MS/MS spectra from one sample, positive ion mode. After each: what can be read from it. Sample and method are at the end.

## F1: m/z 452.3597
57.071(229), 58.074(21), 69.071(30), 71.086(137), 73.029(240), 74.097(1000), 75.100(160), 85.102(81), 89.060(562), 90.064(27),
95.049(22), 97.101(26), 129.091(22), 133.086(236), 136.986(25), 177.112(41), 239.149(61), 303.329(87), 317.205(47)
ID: Ion formula probably C23H50NO7+. Retention 648 s.
Annotated peaks: 239.149 C10H23O6+; 177.112 C8H17O4+; 133.086 C6H13O3+; 89.060 C4H9O2+; 85.102 C6H13+; 73.029 C3H5O2+; 71.086 C5H11+; 57.071 C4H9+

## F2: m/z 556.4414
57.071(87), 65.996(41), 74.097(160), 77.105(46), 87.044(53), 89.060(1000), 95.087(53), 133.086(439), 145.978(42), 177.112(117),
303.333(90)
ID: Likely Octaethylene glycol monododecyl ether, CCCCCCCCCCCCOCCOCCOCCOCCOCCOCCOCCOCCO or a close isomer (C28H58O9, [M+NH4]+). Likely class: Organooxygen compounds. Retention 663 s.
Structure candidates for C28H58O9 [M+NH4]+, most likely first: Octaethylene glycol monododecyl ether, CCCCCCCCCCCCOCCOCCOCCOCCOCCOCCOCCOCCO, p=71%; other, p=29%
Annotated peaks: 177.112 C8H17O4+; 133.086 C6H13O3+; 95.087 C7H11+; 89.060 C4H9O2+; 87.044 C4H7O2+; 57.071 C4H9+

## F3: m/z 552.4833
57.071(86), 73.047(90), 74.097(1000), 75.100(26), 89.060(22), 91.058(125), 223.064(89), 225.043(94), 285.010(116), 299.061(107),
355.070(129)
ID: Ion formula probably C30H66NO7+. The call may need more than this one scan. Retention 652 s.
Annotated peaks: 57.071 C4H9+

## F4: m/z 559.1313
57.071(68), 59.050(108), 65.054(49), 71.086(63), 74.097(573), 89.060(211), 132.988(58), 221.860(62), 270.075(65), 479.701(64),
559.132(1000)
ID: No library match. No confident formula. By mass alone: 89.060 C4H9O2+, 74.097 C4H12N+. Retention 654 s.

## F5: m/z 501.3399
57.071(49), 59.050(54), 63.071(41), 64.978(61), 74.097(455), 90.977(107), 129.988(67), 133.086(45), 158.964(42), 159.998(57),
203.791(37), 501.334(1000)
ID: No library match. No confident formula. By mass alone: 133.086 C6H13O3+, 74.097 C4H12N+. Retention 647 s.

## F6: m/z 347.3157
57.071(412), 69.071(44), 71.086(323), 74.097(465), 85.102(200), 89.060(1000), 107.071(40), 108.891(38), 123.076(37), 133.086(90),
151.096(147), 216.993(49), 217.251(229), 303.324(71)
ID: [M+H]+ of C20H42O4; a weak lead is 2-[2-(2-tetradecoxyethoxy)ethoxy]ethanol, CCCCCCCCCCCCCCOCCOCCOCCO or something close to it. Likely class: Organooxygen compounds. Retention 659 s.
Structure candidates for C20H42O4 [M+H]+, most likely first: 2-[2-(2-tetradecoxyethoxy)ethoxy]ethanol, CCCCCCCCCCCCCCOCCOCCOCCO, p=69%; other, p=31%
Annotated peaks: 151.096 C6H15O4+; 107.071 C4H11O3+; 85.102 C6H13+; 71.086 C5H11+; 69.071 C5H9+; 57.071 C4H9+

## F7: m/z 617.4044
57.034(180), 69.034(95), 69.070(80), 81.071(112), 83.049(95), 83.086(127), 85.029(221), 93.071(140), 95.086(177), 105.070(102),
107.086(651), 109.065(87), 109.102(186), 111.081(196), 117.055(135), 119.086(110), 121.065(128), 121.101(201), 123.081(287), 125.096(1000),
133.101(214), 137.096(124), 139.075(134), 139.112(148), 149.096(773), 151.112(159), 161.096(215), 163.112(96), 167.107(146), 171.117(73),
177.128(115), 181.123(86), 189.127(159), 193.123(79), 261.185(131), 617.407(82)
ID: Ion formula probably C36H57O8+. Retention 653 s.
Annotated peaks: 617.407 C36H57O8+ (precursor); 261.185 C17H25O2+; 193.123 C12H17O2+; 189.127 C13H17O+; 181.123 C11H17O2+; 177.128 C12H17O+; 171.117 C13H15+; 167.107 C10H15O2+; 163.112 C11H15O+; 161.096 C11H13O+; 151.112 C10H15O+; 149.096 C10H13O+; 139.112 C9H15O+; 139.075 C8H11O2+; 137.096 C9H13O+; 133.101 C10H13+; 125.096 C8H13O+; 123.081 C8H11O+; 121.101 C9H13+; 121.065 C8H9O+; 119.086 C9H11+; 117.055 C5H9O3+; 111.081 C7H11O+; 109.102 C8H13+; 109.065 C7H9O+; 107.086 C8H11+; 105.070 C8H9+; 95.086 C7H11+; 93.071 C7H9+; 85.029 C4H5O2+; 83.086 C6H11+; 83.049 C5H7O+; 81.071 C6H9+; 69.070 C5H9+; 69.034 C4H5O+; 57.034 C3H5O+

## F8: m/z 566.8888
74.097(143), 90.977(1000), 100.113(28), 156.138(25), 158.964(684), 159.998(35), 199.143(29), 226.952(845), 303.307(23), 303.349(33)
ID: Likely inorganic or metal-containing ion. Retention 642 s.

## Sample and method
Mass spectrometer: Q Exactive HF
Preparation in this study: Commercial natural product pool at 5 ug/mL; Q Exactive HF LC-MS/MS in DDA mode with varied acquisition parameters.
Material: commercial natural products pool
Method: DDA, isolation window setting 3
Dose: 5 ug/mL
Dataset: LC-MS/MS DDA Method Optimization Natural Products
